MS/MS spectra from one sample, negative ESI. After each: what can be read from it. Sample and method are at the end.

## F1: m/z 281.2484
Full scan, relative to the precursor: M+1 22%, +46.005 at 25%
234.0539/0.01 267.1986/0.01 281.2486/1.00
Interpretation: The ion is C18H33O2-. A better scan would help confirm this. Retention time: 3.8 min. Energy setting: 30.

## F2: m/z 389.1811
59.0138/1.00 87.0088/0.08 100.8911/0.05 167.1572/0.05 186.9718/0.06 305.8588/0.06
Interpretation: Best ion formula, uncertain: C18H29O9-. (p = 0.85) The spectrum may be mixed. Retention time: 3.8 min. Energy setting: 30.
Peaks:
59.0138: C2H3O2-
87.0088: C3H3O3-

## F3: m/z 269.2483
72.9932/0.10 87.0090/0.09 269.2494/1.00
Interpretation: Best ion formula, uncertain: C17H33O2-. A better scan would help confirm this. The spectrum may be mixed. Retention time: 3.8 min. Energy setting: 30.

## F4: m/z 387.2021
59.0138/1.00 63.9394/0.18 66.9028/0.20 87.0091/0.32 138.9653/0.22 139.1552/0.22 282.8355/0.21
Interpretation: Best ion formula, uncertain: C19H31O8-. (p = 0.75) The spectrum may be mixed. Retention time: 3.8 min. Energy setting: 30.
Peaks:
59.0138: C2H3O2-
87.0091: C3H3O3-

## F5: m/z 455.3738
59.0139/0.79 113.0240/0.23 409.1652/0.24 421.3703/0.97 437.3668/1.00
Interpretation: Ion C27H51O5-, likely [M-H]- of C27H52O5; structure open. The spectrum may be mixed. Retention time: 3.8 min. Energy setting: 30.

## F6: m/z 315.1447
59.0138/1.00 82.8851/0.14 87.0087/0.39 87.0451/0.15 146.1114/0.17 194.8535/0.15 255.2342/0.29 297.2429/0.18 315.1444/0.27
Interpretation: Best ion formula, uncertain: C15H23O7-. A better scan would help confirm this. (p = 0.88) The spectrum may be mixed. Retention time: 3.7 min. Energy setting: 30.
Peaks:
59.0138: C2H3O2-
87.0087: C3H3O3-
87.0451: C4H7O2-
315.1444: C15H23O7- precursor

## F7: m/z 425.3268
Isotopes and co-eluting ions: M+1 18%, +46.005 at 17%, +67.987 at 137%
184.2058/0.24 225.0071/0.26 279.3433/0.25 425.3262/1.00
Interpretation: Best ion formula, uncertain: C25H45O5-. A better scan would help confirm this. Retention time: 3.8 min. Energy setting: 30.

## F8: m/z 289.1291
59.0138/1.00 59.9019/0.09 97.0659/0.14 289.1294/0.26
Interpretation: Best ion formula, uncertain: C13H21O7-. (p = 0.90) The spectrum may be mixed. Retention time: 3.8 min. Energy setting: 30.
Peaks:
59.0138: C2H3O2-
97.0659: C6H9O- (C7H12O6 lost)
289.1294: C13H21O7- precursor

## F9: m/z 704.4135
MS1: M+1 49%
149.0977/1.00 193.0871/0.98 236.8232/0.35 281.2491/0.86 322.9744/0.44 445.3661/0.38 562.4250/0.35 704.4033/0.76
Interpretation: Best ion formula, uncertain: C35H63NO11P-. Retention time: 3.8 min. Energy setting: 30.
Peaks:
149.0977: C10H13O-
193.0871: C11H13O3-
281.2491: C18H33O2-

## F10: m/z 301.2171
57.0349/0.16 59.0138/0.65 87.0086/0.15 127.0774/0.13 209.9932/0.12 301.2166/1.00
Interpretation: Ion C20H29O2-, likely [M-H]- of C20H30O2; structure open. (p = 0.73) The spectrum may be mixed. Retention time: 3.8 min. Energy setting: 30.
Peaks:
57.0349: C3H5O-
59.0138: C2H3O2-
127.0774: C7H11O2- (C13H18 lost)
301.2166: C20H29O2- precursor

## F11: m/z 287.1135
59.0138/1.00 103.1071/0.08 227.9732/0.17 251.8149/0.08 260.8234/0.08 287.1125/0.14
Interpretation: The ion is C13H19O7-. A better scan would help confirm this. (p = 0.92) The spectrum may be mixed. Retention time: 3.8 min. Energy setting: 30.
Peaks:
59.0138: C2H3O2-
287.1125: C13H19O7- precursor

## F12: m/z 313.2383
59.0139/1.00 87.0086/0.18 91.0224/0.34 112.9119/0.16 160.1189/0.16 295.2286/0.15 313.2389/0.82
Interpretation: Best ion formula, uncertain: C18H33O4-. (p = 0.76) The spectrum may be mixed. Retention time: 3.7 min. Energy setting: 30.
Peaks:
59.0139: C2H3O2-
87.0086: C3H3O3-
295.2286: C18H31O3- (H2O lost)
313.2389: C18H33O4- precursor

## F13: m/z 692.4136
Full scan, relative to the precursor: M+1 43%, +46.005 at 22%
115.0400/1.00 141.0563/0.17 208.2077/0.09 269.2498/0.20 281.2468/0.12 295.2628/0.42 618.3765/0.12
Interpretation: A weak lead: PC 24:2;O, C32H60NO9P, [M+CH3COO]-. (p = 0.53). Retention time: 3.7 min. Energy setting: 30.
Peaks:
115.0400: C5H7O3-
141.0563: C7H9O3-
208.2077: C14H26N-
618.3765: C31H57NO9P- (C3H6O2 lost)

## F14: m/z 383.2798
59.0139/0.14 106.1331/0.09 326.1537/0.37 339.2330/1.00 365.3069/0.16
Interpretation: Best ion formula, uncertain: C22H39O5-. A better scan would help confirm this. The spectrum may be mixed. Retention time: 3.7 min. Energy setting: 30.

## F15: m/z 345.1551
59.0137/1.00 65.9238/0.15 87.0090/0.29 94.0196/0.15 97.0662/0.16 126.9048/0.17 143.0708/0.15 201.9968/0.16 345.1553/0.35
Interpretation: Best ion formula, uncertain: C16H25O8-. (p = 0.81) The spectrum may be mixed. Retention time: 3.7 min. Energy setting: 30.
Peaks:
59.0137: C2H3O2-
87.0090: C3H3O3-
97.0662: C6H9O-
143.0708: C7H11O3-
345.1553: C16H25O8- precursor

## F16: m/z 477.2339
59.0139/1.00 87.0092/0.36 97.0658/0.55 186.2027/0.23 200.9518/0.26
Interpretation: The ion is C22H37O11-. A better scan would help confirm this. (p = 0.94) The spectrum may be mixed. Retention time: 3.8 min. Energy setting: 30.
Peaks:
59.0139: C2H3O2-
87.0092: C3H3O3-
97.0658: C6H9O-
200.9518: C2HO11-

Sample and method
Organism or sample type: Caenorhabditis elegans
Mass spectrometer: Thermo Orbitrap ID-X Tribrid
Preparation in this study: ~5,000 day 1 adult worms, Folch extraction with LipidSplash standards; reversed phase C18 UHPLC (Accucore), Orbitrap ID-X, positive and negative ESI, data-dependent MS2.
Time: day 1 adult
Method: negative mode lipidomics, C18
Medium: NGM plates with OP50, 51 mM NaCl
Material: whole worms (day 1 adults)
Genotype: osm-8(dr170) mutant
Project: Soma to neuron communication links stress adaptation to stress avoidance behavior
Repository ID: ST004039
